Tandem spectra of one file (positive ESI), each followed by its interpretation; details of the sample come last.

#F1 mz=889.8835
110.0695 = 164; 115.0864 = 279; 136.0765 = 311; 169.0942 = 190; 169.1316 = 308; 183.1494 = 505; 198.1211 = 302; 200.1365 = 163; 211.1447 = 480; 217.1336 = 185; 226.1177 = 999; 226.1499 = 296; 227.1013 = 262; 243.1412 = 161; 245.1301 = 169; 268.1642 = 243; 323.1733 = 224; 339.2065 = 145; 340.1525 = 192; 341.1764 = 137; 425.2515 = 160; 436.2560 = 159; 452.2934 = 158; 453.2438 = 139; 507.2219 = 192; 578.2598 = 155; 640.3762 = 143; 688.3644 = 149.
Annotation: Low-mass fragments fit 136.0765 C8H10NO+, 115.0864 C5H11N2O+. Possible markers: 136.0765 (tyrosine immonium). No confident formula. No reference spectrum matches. Retention time: 5.1 min.

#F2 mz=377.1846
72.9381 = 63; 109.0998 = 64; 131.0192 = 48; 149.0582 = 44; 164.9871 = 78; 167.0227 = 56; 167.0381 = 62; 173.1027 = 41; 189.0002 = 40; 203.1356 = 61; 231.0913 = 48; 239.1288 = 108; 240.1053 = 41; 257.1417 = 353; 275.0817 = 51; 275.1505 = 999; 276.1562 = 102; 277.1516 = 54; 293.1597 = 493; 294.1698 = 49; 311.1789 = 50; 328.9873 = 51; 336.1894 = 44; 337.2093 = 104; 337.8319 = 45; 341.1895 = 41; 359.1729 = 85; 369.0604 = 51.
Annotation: Tentative formulas, best first: C15H29N4O5S+ (score 0.24, explains 74%). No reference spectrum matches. Retention time: 6.6 min.

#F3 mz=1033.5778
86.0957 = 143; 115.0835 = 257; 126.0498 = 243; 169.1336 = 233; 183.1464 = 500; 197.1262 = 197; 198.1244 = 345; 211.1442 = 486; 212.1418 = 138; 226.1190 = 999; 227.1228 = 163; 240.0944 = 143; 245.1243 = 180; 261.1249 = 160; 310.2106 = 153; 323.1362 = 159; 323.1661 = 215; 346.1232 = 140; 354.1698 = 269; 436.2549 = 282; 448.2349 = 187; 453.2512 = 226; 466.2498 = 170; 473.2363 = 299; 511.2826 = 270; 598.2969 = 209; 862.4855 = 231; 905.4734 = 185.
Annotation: Low-mass fragments fit 169.1336 C9H17N2O+, 86.0957 C5H12N+. No confident formula. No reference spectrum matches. Retention time: 5.0 min.

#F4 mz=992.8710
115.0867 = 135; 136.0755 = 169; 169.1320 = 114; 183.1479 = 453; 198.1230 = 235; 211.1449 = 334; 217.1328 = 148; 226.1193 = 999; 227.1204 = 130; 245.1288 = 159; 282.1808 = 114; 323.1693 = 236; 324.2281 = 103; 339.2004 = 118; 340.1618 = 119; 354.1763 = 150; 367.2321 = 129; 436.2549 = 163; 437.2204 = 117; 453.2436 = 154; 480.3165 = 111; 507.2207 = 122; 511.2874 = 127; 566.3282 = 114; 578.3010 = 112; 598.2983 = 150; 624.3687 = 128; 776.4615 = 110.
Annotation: Low-mass fragments fit 115.0867 C5H11N2O+. No confident formula. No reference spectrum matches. Retention time: 5.1 min.

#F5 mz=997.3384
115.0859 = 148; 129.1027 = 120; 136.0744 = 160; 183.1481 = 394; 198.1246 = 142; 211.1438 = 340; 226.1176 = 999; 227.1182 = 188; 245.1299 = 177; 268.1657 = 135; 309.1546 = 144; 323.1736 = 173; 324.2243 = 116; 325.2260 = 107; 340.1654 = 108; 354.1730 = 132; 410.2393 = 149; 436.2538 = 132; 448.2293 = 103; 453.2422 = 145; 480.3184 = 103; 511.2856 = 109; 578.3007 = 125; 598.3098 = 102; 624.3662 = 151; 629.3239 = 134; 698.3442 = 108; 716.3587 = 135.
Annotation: Low-mass fragments fit 129.1027 C6H13N2O+, 115.0859 C5H11N2O+. No confident formula. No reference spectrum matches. Retention time: 5.1 min.

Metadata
Source: Homo sapiens
Instrument: maXis
Sample metadata: material: breast milk; extract: methanol-water (4:1); method: positive ESI, C18 RP-UPLC, maXis Impact, 5 uL injection; clinical group: healthy
Keywords: breast milk, GNPS, SEED CMI
